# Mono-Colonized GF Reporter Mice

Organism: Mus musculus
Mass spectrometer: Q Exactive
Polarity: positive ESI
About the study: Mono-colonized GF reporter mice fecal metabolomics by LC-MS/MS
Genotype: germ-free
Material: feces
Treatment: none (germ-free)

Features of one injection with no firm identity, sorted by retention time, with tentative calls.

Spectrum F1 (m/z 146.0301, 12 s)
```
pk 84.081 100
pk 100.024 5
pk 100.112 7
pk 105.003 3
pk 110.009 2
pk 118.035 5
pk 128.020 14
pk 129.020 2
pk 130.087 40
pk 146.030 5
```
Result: Probably not a sample metabolite as such: magnesium adduct ion, MgC3H8NO4+. Estimated probability 0.67.

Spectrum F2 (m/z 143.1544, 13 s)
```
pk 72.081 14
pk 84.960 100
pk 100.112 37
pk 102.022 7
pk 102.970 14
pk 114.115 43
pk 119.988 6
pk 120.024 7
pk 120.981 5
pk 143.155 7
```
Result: Ion C8H19N2+, likely [M+H]+ of C8H18N2; structure open. Much of the strong signal is not assigned to this ion.

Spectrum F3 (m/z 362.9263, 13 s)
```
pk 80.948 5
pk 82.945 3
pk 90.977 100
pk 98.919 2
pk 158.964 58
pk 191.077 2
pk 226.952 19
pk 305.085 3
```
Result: Likely inorganic or metal-containing ion. Estimated probability 0.80.

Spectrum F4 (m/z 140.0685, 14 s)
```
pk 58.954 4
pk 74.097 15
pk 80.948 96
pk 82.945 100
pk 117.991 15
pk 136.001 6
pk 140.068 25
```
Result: Composition C5H11NNaO2+; not identified further. Another ion of the same compound would help confirm this. Much of the strong signal is not assigned to this ion.

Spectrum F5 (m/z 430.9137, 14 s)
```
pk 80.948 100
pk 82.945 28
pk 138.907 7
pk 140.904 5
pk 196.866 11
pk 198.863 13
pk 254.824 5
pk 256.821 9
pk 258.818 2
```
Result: Likely inorganic or metal-containing ion. Estimated probability 0.80.

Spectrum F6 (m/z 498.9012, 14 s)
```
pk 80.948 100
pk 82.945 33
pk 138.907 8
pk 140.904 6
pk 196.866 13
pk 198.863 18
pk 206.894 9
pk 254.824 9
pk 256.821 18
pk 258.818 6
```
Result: Likely inorganic or metal-containing ion. Estimated probability 0.80.

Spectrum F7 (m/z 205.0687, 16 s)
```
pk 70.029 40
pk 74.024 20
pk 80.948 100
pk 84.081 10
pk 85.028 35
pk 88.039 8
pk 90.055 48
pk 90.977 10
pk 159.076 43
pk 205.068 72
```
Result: Best ion formula, uncertain: C6H14NaO6+. Much of the strong signal is not assigned to this ion.

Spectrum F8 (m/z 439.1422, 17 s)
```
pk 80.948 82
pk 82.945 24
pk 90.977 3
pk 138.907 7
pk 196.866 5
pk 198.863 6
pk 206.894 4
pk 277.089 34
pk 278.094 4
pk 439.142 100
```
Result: Ion C15H28NaO13+, likely [M+Na]+ of C15H28O13; structure open.
